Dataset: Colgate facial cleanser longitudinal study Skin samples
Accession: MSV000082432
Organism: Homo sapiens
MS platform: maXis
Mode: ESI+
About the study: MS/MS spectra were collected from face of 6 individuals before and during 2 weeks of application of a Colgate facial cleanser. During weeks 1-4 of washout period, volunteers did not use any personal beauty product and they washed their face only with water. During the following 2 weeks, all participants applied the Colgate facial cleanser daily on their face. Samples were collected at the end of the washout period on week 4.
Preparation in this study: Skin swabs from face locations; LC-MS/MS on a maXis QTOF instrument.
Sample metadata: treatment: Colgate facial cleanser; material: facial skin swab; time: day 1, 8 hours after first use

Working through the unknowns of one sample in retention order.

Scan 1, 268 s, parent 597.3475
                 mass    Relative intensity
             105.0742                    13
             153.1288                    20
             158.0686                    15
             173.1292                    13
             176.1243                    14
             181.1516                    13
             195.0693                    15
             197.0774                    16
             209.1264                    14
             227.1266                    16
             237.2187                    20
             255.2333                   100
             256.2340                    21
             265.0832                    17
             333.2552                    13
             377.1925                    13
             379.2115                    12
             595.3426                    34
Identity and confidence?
Best ion formula, uncertain: C28H53O13+. A better scan would help confirm this. Some main peaks are unassigned, so the spectrum may be mixed.

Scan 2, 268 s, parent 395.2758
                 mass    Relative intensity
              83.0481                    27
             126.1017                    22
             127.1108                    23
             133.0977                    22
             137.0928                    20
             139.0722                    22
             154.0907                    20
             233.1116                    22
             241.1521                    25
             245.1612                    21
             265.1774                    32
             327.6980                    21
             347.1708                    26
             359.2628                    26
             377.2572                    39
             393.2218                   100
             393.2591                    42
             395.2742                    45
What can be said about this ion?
Best ion formula, uncertain: C23H39O5+. A better scan would help confirm this. Some main peaks are unassigned, so the spectrum may be mixed.

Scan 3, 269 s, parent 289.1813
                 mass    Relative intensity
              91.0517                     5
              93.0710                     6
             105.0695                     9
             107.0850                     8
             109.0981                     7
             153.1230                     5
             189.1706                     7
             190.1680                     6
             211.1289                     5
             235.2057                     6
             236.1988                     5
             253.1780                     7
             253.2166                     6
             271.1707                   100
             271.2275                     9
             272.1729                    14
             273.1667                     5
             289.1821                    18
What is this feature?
Ion C15H29O3S+, likely [M+H]+ of C15H28O3S; structure open. A better scan would help confirm this. (p = 0.74).
Peak assignments: 289.1821 = C15H29O3S+ (precursor) | 271.1707 = C15H27O2S+ (loss of H2O) | 253.1780 = C15H25O3+ (loss of H4S) | 107.0850 = C8H11+ | 105.0695 = C8H9+ | 93.0710 = C7H9+

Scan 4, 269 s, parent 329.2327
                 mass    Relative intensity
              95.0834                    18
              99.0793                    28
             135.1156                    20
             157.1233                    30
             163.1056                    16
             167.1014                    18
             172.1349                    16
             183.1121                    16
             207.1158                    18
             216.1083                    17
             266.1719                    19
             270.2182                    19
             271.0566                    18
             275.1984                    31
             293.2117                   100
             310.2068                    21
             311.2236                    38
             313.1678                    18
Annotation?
Ion C18H33O5+, likely [M+H]+ of C18H32O5; structure open.

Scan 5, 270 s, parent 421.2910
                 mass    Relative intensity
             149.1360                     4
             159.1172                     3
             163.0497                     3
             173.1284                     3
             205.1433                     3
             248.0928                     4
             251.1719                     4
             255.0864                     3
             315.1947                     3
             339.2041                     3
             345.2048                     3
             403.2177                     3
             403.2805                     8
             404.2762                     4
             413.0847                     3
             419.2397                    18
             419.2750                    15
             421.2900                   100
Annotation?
Neutral losses: H2O to 403.2805. Fragments with one fitting formula: 159.1172 C12H15+.

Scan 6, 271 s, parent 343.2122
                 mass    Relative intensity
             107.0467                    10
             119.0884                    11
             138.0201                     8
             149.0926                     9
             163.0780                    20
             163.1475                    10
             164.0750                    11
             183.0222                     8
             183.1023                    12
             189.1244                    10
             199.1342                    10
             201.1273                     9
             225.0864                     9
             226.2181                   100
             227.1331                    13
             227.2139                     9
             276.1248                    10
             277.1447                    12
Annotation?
Neutral losses: C6H12O6 to 163.1475. Fragments with one fitting formula: 163.1475 C12H19+.

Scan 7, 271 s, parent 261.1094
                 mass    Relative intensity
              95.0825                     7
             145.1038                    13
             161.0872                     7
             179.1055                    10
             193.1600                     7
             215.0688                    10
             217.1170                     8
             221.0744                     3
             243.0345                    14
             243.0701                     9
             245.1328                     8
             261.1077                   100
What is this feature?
Best ion formula, uncertain: C13H18NaO4+.

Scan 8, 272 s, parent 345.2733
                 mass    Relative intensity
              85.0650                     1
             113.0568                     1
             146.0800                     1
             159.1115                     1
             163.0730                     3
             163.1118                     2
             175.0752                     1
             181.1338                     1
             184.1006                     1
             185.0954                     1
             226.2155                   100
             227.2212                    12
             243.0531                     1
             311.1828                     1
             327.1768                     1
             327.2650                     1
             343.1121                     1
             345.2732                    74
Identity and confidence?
[M+H]+ of C18H36N2O4; a weak lead is CCCCCCCCCCCC(=O)NCCN(CCO)CC(=O)O or something close to it. Likely class: Carboxylic acids and derivatives. (p = 0.69).
Peak assignments: 345.2732 = C18H37N2O4+ (precursor) | 226.2155 = C14H28NO+
Ranked candidates for C18H36N2O4 [M+H]+: 0.69 CCCCCCCCCCCC(=O)NCCN(CCO)CC(=O)O | 0.31 other

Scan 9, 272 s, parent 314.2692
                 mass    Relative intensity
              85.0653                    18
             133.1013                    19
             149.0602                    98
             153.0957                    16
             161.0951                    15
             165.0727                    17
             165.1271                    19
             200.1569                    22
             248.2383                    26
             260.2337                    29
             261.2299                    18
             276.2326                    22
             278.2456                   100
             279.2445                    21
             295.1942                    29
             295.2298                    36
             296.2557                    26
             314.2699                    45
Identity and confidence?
Ion formula C18H36NO3+; adduct and structure open.

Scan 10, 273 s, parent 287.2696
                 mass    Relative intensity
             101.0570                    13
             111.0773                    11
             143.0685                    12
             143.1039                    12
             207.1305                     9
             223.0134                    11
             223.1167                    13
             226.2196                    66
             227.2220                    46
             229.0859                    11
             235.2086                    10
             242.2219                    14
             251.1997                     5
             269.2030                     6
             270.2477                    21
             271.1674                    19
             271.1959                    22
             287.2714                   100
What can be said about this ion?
Best ion formula, uncertain: C16H35N2O2+. A better scan would help confirm this. Some main peaks are unassigned, so the spectrum may be mixed.

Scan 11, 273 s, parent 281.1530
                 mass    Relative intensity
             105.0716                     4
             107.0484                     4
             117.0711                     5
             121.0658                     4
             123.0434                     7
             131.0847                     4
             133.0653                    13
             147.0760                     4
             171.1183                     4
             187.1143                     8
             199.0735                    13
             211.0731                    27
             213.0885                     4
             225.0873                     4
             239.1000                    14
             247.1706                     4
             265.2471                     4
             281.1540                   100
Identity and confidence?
Best ion formula, uncertain: C19H21O2+.

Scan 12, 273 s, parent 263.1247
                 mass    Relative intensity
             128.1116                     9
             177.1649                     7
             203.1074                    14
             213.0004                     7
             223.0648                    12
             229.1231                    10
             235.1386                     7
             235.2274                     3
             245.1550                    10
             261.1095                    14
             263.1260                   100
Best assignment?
Best ion formula, uncertain: C13H20NaO4+.

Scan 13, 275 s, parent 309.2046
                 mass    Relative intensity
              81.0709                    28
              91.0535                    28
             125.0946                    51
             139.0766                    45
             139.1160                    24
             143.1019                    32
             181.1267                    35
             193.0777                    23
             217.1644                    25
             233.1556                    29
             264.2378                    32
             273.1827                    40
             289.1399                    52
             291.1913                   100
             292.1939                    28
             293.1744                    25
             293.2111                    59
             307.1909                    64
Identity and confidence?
Neutral losses: 2 H2O to 273.1827. Fragments with one fitting formula: 81.0709 C6H9+.

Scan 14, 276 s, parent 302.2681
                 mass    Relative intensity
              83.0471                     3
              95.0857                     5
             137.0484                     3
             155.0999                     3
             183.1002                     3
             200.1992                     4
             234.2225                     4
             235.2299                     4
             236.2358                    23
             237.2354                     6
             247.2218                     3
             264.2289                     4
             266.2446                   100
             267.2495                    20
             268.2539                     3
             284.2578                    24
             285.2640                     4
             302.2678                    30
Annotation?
Best ion formula, uncertain: C17H36NO3+. A better scan would help confirm this.

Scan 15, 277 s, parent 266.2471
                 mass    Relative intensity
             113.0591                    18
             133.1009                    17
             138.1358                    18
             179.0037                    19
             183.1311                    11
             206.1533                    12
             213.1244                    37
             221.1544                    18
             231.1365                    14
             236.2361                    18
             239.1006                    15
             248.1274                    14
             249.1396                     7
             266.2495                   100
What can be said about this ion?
Best ion formula, uncertain: C17H32NO+. A better scan would help confirm this.

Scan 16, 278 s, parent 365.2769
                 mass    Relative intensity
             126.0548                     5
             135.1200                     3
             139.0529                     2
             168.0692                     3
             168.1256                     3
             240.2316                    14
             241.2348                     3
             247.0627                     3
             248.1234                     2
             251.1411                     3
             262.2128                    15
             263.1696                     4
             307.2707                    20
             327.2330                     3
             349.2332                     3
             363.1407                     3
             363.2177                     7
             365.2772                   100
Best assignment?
[M+Na]+ of C19H38N2O3; a weak lead is Lauramidopropyl betaine, CCCCCCCCCCCC(=O)NCCC[N+](C)(C)CC(=O)[O-] or something close to it.

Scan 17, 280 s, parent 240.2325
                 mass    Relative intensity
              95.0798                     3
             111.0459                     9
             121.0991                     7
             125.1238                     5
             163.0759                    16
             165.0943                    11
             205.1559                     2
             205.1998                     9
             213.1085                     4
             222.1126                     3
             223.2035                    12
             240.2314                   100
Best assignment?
Best ion formula, uncertain: C15H30NO+. A better scan would help confirm this.

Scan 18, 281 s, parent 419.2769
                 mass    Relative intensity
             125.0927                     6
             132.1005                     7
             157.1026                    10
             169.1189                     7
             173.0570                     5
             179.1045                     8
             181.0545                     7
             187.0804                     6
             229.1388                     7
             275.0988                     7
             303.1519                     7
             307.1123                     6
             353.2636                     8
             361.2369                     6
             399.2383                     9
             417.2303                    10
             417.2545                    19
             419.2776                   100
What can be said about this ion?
Best ion formula, uncertain: C25H39O5+. A better scan would help confirm this.

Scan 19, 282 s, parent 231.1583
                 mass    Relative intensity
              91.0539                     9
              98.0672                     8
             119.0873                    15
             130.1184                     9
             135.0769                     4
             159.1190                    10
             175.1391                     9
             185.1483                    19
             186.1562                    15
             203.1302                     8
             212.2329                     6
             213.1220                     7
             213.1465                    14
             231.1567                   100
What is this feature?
Ion formula C12H23O4+; adduct and structure open. A better scan would help confirm this.

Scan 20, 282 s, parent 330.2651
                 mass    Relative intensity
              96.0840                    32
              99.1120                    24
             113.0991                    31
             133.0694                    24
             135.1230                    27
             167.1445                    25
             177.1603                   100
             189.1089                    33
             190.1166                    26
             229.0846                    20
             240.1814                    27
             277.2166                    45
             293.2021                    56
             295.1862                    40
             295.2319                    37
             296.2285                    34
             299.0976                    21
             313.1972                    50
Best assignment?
Ion formula C18H36NO4+; adduct and structure open. A better scan would help confirm this. Some main peaks are unassigned, so the spectrum may be mixed.

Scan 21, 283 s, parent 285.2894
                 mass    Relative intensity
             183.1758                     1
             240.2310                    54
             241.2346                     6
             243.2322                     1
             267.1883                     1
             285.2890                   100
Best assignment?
Likely N-[3-(Dimethylamino)propyl]dodecanamide, CCCCCCCCCCCC(=O)NCCCN(C)C or a close isomer (C17H36N2O, [M+H]+). Likely class: Fatty Acyls. (p = 0.90).
Peak assignments: 285.2890 = C17H37N2O+ (precursor) | 240.2310 = C15H30NO+ (loss of C2H7N)
Ranked candidates for C17H36N2O [M+H]+: 0.90 N-[3-(Dimethylamino)propyl]dodecanamide, CCCCCCCCCCCC(=O)NCCCN(C)C | 0.10 other

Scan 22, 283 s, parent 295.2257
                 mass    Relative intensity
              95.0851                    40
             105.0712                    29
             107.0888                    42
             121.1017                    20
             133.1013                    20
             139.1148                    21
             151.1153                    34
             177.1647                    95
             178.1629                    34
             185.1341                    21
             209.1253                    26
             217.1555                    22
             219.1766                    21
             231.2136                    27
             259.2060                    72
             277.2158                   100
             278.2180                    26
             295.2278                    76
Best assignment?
Ion formula C18H31O3+; adduct and structure open.

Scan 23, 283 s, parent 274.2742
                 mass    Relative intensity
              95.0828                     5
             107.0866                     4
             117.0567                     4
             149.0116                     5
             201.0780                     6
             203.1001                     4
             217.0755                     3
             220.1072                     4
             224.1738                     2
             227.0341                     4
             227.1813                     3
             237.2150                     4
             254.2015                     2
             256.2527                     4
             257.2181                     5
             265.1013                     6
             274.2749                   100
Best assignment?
Best ion formula, uncertain: C16H36NO2+. A better scan would help confirm this.

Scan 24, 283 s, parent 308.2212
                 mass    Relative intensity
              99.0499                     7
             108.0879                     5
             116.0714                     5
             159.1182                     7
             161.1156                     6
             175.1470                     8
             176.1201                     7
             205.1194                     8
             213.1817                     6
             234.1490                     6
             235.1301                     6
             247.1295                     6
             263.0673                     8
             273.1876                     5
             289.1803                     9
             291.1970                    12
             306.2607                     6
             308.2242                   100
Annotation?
Best ion formula, uncertain: C18H30NO3+.

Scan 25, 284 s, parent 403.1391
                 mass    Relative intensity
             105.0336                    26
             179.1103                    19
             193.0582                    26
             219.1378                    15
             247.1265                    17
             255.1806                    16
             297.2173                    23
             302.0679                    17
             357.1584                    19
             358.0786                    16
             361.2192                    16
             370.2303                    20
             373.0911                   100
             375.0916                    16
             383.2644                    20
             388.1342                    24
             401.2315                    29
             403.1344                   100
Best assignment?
Ion formula C21H23O8+; adduct and structure open. A better scan would help confirm this. Some main peaks are unassigned, so the spectrum may be mixed.
